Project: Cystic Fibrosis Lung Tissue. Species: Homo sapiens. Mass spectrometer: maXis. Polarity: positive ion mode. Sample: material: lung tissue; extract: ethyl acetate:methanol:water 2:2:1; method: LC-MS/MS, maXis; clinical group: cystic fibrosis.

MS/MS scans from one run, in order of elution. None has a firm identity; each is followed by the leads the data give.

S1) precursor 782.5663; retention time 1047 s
782.5663 100 precursor
780.5505 41
779.5219 19
756.5469 10
723.4423 12
599.5084 11 C34H73NaO4P+
577.5219 17
208.0016 11
184.0727 75
146.9818 85 C2H5NaO4P+
Identity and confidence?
Probably PC 34:1, C42H82NO8P, as [M+Na]+.

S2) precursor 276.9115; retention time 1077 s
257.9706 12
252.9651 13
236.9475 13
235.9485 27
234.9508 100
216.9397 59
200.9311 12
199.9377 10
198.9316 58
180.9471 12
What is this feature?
Reads as inorganic or metal-containing ion.

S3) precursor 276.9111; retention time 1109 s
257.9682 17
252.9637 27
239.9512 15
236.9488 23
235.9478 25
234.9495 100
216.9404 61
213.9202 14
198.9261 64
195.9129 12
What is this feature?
Reads as inorganic or metal-containing ion.
